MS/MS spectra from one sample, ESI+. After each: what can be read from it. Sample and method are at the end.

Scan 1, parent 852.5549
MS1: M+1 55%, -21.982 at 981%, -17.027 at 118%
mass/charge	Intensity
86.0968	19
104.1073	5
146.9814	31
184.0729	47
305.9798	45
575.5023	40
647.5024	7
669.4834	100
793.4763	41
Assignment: Best ion formula, uncertain: C43H83NO13P+. Another ion of the same compound would help confirm this. RT = 503 s CE 25.

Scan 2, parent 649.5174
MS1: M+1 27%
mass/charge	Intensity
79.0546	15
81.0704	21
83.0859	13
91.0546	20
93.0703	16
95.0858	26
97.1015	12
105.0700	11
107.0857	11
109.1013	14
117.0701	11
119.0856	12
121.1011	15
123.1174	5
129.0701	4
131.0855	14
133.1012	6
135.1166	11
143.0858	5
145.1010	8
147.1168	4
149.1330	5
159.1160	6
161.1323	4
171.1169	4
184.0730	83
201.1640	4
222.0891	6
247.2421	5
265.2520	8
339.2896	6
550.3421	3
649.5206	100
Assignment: Fragments with one fitting formula: 95.0858 C7H11+, 91.0546 C7H7+, 81.0704 C6H9+. Often a marker: 91.0546 (benzyl or tropylium); isomers are possible. Candidate ion formulas, none certain: C43H69O4+ (score 0.86, explains 100%). Top candidate: [M+H]+ of C43H68O4. RT = 505 s CE 25.

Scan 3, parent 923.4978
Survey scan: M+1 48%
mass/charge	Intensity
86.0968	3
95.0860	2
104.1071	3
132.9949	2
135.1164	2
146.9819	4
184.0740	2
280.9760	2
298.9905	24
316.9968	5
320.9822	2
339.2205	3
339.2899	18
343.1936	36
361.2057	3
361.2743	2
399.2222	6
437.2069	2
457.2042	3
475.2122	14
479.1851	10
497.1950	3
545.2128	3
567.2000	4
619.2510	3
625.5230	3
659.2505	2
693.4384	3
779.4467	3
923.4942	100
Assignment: Fragments with one fitting formula: 135.1164 C10H15+, 104.1071 C5H14NO+, 86.0968 C5H12N+. RT = 505 s CE 25.

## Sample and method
Sample origin: Homo sapiens
Mass spectrometer: ABI Sciex 6600 TripleTOF
Run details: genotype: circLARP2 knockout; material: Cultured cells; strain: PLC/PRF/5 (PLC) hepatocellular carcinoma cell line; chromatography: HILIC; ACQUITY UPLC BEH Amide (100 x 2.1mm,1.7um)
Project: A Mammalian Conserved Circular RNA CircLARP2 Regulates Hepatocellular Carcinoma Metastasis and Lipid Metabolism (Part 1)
